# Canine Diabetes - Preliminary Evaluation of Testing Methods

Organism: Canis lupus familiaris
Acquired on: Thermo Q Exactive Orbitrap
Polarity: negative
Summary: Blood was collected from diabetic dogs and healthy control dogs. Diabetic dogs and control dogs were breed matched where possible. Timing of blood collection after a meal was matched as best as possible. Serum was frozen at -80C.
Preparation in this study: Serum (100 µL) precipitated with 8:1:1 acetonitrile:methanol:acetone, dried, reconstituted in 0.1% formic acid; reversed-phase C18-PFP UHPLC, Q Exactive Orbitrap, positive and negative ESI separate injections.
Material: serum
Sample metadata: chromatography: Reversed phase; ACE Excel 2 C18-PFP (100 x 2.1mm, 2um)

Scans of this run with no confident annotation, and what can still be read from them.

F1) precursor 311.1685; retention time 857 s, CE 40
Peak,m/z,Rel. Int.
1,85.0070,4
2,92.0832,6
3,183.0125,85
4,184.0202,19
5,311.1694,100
Best ion formula, uncertain: C17H27O3S-. (p = 0.67).
Annotated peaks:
- 183.0125: C8H7O3S-
- 184.0202: C8H8O3S-•
- 311.1694: C17H27O3S- precursor
Ranked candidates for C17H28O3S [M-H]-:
- 26% 4-undecan-3-ylbenzenesulfonic acid, CCCCCCCCC(CC)c1ccc(S(=O)(=O)O)cc1
- 6% 4-undecylbenzenesulfonic acid, CCCCCCCCCCCc1ccc(S(=O)(=O)O)cc1
- 4% C11-LAS, CCCCCCC(CCCC)c1ccc(S(=O)(=O)O)cc1
- 64% none of these

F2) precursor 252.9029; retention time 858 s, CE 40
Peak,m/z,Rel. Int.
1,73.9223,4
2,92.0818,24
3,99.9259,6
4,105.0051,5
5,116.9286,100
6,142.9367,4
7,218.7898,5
Likely inorganic or metal-containing ion. (p = 0.80)

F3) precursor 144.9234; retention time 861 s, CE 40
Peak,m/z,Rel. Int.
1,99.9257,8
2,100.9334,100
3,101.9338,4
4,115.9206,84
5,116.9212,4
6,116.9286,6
Likely inorganic or metal-containing ion. (p = 0.80)

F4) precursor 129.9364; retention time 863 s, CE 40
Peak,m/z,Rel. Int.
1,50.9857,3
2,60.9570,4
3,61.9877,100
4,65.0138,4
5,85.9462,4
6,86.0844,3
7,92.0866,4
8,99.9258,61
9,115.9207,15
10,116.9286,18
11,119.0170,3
Likely inorganic or metal-containing ion. (p = 0.80)

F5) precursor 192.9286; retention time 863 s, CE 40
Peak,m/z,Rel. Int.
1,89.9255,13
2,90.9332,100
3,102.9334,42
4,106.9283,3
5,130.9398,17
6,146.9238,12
Likely inorganic or metal-containing ion. (p = 0.80)

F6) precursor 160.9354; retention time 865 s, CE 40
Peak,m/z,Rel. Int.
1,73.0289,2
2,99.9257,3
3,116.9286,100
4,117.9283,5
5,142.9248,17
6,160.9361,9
Likely inorganic or metal-containing ion. (p = 0.80)

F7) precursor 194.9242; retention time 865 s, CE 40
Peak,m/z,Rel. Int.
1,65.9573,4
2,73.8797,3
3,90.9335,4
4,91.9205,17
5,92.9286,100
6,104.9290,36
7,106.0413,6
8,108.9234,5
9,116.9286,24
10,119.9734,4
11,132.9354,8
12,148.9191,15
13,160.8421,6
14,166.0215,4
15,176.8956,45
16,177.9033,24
Likely inorganic or metal-containing ion. (p = 0.80)

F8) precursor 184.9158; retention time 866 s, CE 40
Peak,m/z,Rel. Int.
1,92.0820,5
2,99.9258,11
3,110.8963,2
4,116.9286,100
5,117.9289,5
Likely inorganic or metal-containing ion. (p = 0.80)

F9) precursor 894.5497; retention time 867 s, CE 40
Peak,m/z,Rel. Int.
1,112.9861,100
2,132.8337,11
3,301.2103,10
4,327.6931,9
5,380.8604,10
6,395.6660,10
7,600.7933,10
Best ion formula, uncertain: C48H81NO12P-. Some main peaks are unassigned, so the spectrum may be mixed.

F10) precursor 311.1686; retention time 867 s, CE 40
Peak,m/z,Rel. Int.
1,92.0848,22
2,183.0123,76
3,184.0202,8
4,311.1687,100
[M-H]- of C17H28O3S; a weak lead is 4-undecan-3-ylbenzenesulfonic acid, CCCCCCCCC(CC)c1ccc(S(=O)(=O)O)cc1 or something close to it. (p = 0.50).
Annotated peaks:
- 183.0123: C8H7O3S-
- 184.0202: C8H8O3S-•
- 311.1687: C17H27O3S- precursor
Ranked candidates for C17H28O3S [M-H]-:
- 28% C11-LAS, CCCCCCC(CCCC)c1ccc(S(=O)(=O)O)cc1
- 9% 4-undecylbenzenesulfonic acid, CCCCCCCCCCCc1ccc(S(=O)(=O)O)cc1
- 9% 4-undecan-3-ylbenzenesulfonic acid, CCCCCCCCC(CC)c1ccc(S(=O)(=O)O)cc1
- 4% 4-undecan-2-ylbenzenesulfonic acid, CCCCCCCCCC(C)c1ccc(S(=O)(=O)O)cc1
- 50% none of these

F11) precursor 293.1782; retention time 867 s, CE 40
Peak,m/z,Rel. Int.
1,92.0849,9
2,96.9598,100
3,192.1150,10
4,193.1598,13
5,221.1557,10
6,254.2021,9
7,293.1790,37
[M-H]- of C14H30O4S; a weak lead is Myristyl sulfate, CCCCCCCCCCCCCCOS(=O)(=O)O or something close to it. Class: Organic sulfuric acids and derivatives. (p = 0.56).
Annotated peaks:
- 96.9598: HO4S-
- 193.1598: C13H21O-
- 221.1557: C14H21O2- loss of H8O2S
- 293.1790: C14H29O4S- precursor
Ranked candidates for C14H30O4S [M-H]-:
- 56% Myristyl sulfate, CCCCCCCCCCCCCCOS(=O)(=O)O
- 23% sodium-tetradecyl-sulfate, CCCCC(CC)CCC(CC(C)C)OS(=O)(=O)O
- 21% none of these

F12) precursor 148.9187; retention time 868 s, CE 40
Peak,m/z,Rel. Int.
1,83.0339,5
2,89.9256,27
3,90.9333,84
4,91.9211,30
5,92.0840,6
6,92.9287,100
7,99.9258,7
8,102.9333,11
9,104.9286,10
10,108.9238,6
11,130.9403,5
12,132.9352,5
Likely inorganic or metal-containing ion. (p = 0.80)

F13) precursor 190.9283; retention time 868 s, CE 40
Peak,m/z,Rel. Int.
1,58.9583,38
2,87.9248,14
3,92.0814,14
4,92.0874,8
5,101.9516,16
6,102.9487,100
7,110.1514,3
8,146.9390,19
Likely inorganic or metal-containing ion. (p = 0.80)

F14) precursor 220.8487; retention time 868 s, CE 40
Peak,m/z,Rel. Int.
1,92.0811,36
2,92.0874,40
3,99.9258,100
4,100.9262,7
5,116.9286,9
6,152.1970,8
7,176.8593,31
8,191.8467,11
Likely inorganic or metal-containing ion. (p = 0.80)

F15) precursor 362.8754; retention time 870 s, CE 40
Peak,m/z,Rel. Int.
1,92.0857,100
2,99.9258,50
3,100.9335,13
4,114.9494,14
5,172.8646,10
Likely inorganic or metal-containing ion. (p = 0.80)
